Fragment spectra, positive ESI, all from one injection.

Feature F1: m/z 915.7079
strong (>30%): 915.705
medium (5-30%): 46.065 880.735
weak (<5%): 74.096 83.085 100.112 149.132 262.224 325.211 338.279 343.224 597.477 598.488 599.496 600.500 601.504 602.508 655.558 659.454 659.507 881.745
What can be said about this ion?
By mass alone: 149.132 C11H17+, 100.112 C6H14N+, 74.096 C4H12N+, 46.065 C2H8N+. No confident formula. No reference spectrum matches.

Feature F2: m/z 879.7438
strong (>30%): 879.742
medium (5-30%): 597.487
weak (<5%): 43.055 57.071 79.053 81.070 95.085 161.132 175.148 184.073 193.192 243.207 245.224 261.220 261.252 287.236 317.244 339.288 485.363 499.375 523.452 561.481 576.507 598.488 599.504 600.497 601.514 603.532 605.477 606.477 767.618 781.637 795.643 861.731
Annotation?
Mass differences fit H2O to 861.731. Best ion formula, uncertain: C57H99O6+.

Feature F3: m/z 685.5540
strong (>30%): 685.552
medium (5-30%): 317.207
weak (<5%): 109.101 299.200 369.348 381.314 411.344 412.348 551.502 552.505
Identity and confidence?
C45H74NaO3+; most likely C45H74O3 as [M+Na]+. No structure assigned. Class: Steroids and steroid derivatives. Estimated probability 0.81.

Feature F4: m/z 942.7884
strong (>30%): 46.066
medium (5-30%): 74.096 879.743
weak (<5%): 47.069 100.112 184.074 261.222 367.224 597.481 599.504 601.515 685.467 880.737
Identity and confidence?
By mass alone: 74.096 C4H12N+, 46.066 C2H8N+. No confident formula. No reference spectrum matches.

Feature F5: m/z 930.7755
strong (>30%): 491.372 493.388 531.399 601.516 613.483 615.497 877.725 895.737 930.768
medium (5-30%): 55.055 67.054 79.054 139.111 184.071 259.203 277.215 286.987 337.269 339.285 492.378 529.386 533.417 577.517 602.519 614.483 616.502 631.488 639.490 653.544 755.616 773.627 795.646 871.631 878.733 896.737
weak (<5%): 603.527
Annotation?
Mass differences fit H2O + NH3 to 895.737. Best ion formula, uncertain: C57H104NO8+.

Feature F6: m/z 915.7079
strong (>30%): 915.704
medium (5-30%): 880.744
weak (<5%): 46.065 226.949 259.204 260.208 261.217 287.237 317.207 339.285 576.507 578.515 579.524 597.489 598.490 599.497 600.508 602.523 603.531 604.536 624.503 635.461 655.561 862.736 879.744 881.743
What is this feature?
Best ion formula, uncertain: C57H96NaO7+. This ion alone may not settle the call.

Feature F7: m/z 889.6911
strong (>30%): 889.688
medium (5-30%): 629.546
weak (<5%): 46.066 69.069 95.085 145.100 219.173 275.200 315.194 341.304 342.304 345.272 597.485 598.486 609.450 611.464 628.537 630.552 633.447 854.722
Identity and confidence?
By mass alone: 69.069 C5H9+, 46.066 C2H8N+. No confident formula. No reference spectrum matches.

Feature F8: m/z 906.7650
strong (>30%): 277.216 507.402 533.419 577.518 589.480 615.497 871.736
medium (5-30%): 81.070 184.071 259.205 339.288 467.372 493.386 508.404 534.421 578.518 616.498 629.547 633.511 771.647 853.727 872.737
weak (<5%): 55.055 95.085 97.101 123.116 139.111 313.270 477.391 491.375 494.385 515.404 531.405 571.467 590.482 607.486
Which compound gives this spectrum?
Best ion formula, uncertain: C55H104NO8+.

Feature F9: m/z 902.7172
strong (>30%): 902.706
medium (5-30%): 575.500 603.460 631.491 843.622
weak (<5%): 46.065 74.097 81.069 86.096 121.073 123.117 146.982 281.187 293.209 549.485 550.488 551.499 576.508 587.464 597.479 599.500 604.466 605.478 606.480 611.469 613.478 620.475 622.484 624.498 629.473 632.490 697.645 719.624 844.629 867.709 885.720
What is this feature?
By mass alone: 86.096 C5H12N+, 74.097 C4H12N+, 46.065 C2H8N+. No confident formula. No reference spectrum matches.

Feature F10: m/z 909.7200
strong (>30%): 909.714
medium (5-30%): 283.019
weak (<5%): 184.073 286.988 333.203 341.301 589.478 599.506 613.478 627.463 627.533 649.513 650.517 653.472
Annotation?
Best ion formula, uncertain: C55H98NaO8+.

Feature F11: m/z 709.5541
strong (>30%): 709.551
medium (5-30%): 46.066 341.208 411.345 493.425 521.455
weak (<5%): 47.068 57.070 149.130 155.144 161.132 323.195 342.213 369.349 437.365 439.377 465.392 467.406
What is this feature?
By mass alone: 161.132 C12H17+, 46.066 C2H8N+. No confident formula. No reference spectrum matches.

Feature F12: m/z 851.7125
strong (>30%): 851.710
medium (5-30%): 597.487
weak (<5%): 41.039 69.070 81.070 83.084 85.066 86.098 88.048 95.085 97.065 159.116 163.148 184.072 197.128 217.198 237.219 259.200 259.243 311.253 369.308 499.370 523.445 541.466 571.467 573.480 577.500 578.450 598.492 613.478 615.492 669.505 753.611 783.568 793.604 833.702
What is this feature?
Mass differences fit H2O to 833.702. C55H95O6+; most likely C55H94O6 as [M+H]+. No structure assigned. Estimated probability 0.84.

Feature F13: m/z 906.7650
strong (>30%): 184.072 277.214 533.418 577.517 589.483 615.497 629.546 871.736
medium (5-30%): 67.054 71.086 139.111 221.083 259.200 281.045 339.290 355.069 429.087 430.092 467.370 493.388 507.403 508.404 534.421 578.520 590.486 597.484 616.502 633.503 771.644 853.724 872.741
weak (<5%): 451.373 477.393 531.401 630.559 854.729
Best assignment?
By mass alone: 71.086 C5H11+, 67.054 C5H7+. No confident formula. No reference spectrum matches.

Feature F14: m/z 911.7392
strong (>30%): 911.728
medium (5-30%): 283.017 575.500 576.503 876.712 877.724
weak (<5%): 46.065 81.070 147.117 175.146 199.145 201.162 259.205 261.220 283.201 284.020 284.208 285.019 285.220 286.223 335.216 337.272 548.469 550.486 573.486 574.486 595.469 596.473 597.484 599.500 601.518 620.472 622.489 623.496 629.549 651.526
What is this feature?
By mass alone: 147.117 C11H15+, 81.070 C6H9+, 46.065 C2H8N+. No confident formula. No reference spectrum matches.

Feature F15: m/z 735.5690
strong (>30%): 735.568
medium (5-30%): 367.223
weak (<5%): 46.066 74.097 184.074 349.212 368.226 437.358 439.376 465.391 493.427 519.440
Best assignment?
By mass alone: 74.097 C4H12N+, 46.066 C2H8N+. No confident formula. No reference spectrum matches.

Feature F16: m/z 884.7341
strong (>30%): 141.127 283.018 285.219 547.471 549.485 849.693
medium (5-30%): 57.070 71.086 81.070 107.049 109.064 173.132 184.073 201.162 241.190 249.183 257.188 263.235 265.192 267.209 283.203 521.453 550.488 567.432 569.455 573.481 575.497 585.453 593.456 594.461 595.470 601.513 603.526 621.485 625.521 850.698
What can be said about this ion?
Mass differences fit H2O + NH3 to 849.693. By mass alone: 81.070 C6H9+, 71.086 C5H11+, 57.070 C4H9+. No confident formula. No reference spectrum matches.

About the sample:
Organism: Homo sapiens
Instrument: 6545 Q-TOF LC/MS
Project: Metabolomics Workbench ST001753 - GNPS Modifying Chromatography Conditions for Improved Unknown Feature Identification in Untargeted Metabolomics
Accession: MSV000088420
